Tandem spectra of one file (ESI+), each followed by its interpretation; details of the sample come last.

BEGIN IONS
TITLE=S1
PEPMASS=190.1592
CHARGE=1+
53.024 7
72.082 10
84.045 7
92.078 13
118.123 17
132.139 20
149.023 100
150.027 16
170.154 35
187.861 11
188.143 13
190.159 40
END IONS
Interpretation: Mass differences fit HF to 170.154. Fragments with one fitting formula: 72.082 C4H10N+. RT = 416 s Energy setting: 30.

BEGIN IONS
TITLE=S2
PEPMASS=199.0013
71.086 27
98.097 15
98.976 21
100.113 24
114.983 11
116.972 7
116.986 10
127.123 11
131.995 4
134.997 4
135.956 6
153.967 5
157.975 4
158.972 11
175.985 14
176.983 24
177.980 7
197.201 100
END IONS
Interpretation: No annotation. The spectrum may be mixed. RT = 416 s Energy setting: 30.

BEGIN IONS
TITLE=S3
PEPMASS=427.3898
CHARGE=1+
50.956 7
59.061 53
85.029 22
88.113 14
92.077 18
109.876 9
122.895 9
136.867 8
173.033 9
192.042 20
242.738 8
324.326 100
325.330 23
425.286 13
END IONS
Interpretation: Fragments with one fitting formula: 88.113 C5H14N+, 85.029 C4H5O2+, 59.061 C2H7N2+. RT = 423 s Energy setting: 30.

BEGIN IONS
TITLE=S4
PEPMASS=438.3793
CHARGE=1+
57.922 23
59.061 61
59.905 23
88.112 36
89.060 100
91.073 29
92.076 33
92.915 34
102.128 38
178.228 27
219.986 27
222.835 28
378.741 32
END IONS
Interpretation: Fragments with one fitting formula: 102.128 C6H16N+, 89.060 C4H9O2+, 88.112 C5H14N+, 59.061 C2H7N2+. Often a marker: 89.060 (polyethylene glycol unit); isomers are possible. RT = 424 s Energy setting: 30.

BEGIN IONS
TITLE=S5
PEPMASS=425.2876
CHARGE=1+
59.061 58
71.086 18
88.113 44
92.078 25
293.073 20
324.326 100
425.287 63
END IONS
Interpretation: Composition C22H42NaO6+; not identified further. This ion alone may not settle the call. Much of the strong signal is not assigned to this ion. RT = 425 s Energy setting: 30.

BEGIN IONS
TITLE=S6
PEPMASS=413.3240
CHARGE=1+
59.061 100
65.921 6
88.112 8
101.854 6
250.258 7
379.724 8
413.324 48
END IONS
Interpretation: Ion formula probably C22H46NaO5+. This ion alone may not settle the call. Much of the strong signal is not assigned to this ion. RT = 425 s Energy setting: 30.

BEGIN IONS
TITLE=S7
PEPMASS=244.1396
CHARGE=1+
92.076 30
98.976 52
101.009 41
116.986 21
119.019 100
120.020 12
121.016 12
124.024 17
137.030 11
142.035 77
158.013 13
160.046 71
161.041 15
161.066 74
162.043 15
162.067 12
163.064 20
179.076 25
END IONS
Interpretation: Not annotated. RT = 425 s Energy setting: 30.

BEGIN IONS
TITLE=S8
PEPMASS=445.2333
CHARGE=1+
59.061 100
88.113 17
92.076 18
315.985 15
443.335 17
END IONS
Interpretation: Fragments with one fitting formula: 88.113 C5H14N+, 59.061 C2H7N2+. RT = 427 s Energy setting: 30.

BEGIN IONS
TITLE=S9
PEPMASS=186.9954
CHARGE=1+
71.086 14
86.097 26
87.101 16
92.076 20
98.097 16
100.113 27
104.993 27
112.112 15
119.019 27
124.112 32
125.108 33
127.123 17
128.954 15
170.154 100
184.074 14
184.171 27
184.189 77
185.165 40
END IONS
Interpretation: Unassigned. RT = 434 s Energy setting: 30.

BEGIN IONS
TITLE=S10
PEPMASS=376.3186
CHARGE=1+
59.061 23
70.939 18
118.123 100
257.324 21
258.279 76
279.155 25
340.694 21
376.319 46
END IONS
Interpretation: Fragments with one fitting formula: 118.123 C6H16NO+, 59.061 C2H7N2+. RT = 436 s Energy setting: 30.

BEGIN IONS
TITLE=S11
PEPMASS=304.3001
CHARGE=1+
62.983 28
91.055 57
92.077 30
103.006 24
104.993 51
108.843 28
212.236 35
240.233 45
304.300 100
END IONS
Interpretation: [M]+ of C21H38N; a weak lead is Benzododecinium, CCCCCCCCCCCC[N+](C)(C)Cc1ccccc1 or something close to it. Much of the strong signal is not assigned to this ion. RT = 438 s Energy setting: 30.

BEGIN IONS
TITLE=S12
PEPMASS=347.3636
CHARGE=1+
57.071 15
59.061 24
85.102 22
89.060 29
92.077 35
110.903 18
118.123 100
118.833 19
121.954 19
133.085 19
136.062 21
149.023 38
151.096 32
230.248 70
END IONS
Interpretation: Fragments with one fitting formula: 118.123 C6H16NO+, 89.060 C4H9O2+, 85.102 C6H13+, 59.061 C2H7N2+, 57.071 C4H9+. Often a marker: 89.060 (polyethylene glycol unit); isomers are possible. RT = 441 s Energy setting: 30.

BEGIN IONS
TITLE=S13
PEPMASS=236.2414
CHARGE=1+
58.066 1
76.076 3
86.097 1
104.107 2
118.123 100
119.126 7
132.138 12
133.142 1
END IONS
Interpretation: Unassigned. RT = 446 s Energy setting: 30.

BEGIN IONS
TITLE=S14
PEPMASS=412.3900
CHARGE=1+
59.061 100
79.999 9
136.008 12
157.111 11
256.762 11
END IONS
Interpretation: Fragments with one fitting formula: 59.061 C2H7N2+. Formula candidates: C24H50N3O2+ (58% of fragment height). RT = 447 s Energy setting: 30.

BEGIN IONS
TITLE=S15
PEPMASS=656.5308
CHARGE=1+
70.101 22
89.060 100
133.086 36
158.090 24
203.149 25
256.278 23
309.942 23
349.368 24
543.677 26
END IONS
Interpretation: Ion formula probably C34H74NO10+. (p = 0.63). RT = 452 s Energy setting: 30.
Candidates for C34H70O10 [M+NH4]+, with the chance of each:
  CCCCCCCCCCCCCCCCOCCOCCOCCOCCOCCOCCOCCOCCOCCO 0.27
  something else 0.73

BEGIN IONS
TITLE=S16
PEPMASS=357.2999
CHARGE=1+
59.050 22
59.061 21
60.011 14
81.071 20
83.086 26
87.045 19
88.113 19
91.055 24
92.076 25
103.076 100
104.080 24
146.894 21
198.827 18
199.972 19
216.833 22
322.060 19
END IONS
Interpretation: Ion formula probably C21H41O4+. (p = 0.89). RT = 452 s Energy setting: 30.
Assigned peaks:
  59.050: C3H7O+
  81.071: C6H9+
  83.086: C6H11+
  87.045: C4H7O2+
  91.055: C7H7+
  103.076: C5H11O2+

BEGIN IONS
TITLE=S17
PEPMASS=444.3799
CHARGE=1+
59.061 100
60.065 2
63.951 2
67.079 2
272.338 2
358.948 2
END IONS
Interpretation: Fragments with one fitting formula: 59.061 C2H7N2+. Formula candidates: C24H50N3O4+ (59% of fragment height). If right, neutral C24H49N3O4, [M+H]+. RT = 454 s Energy setting: 30.

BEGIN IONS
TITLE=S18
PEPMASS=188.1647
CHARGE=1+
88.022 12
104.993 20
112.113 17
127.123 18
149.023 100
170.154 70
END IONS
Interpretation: Composition C10H22NO2+; not identified further. Much of the strong signal is not assigned to this ion. RT = 454 s Energy setting: 30.

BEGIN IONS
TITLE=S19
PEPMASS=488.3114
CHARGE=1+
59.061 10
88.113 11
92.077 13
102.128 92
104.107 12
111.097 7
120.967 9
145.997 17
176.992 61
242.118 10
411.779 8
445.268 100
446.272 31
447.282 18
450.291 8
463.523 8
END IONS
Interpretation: Composition C23H48NNaO6P+; not identified further. Class: Glycerophospholipids. This ion alone may not settle the call. (p = 0.98). RT = 456 s Energy setting: 30.
Assigned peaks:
  88.113: C5H14N+
  102.128: C6H16N+
  104.107: C5H14NO+
  145.997: C2H6NNaO3P+
  176.992: C3H7NaO5P+

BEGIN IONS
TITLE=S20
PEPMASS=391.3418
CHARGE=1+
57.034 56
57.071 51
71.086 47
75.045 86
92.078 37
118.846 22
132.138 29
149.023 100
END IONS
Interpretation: Composition C22H47O5+; not identified further. Class: Glycerolipids. (p = 0.98). RT = 457 s Energy setting: 30.
Assigned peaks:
  57.034: C3H5O+
  57.071: C4H9+
  71.086: C5H11+
  75.045: C3H7O2+

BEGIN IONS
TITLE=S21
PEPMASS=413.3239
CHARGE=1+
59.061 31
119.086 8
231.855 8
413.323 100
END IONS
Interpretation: Composition C22H46NaO5+; not identified further. This ion alone may not settle the call. RT = 457 s Energy setting: 30.

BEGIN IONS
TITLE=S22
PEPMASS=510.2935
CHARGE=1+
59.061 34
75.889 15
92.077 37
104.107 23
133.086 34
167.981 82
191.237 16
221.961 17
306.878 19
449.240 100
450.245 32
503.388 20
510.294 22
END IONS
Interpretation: Fragments with one fitting formula: 133.086 C6H13O3+, 104.107 C5H14NO+, 59.061 C2H7N2+. Often a marker: 133.086 (polyethylene glycol unit), 104.107 (choline); isomers are possible. RT = 458 s Energy setting: 30.

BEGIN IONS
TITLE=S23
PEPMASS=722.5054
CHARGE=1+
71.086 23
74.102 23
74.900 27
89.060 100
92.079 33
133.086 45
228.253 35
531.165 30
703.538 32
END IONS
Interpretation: Ion formula probably C37H72NO12+. Much of the strong signal is not assigned to this ion. RT = 459 s Energy setting: 30.

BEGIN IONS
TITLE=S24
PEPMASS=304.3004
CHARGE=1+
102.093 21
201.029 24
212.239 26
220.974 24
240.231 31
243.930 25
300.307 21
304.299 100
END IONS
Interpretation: Ion formula probably C21H38N+. Much of the strong signal is not assigned to this ion. RT = 463 s Energy setting: 30.

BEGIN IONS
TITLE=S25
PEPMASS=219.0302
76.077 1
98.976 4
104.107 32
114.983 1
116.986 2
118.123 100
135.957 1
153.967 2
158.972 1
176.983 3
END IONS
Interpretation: Unassigned. The spectrum may be mixed. RT = 465 s Energy setting: 30.

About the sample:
Sample origin: Homo sapiens
Acquired on: Thermo Q Exactive Orbitrap
Run details: strain: THP1; genotype: IFITM3 overexpression; material: cultured cells; group: THP1 Oe-IFITM3; chromatography: Reversed phase; ACQUITY UPLC HSS T3 (150 x 2.1mm,1.8um)
Dataset: IFN-inducible phospholipid levels govern endosomal antiviral immunity
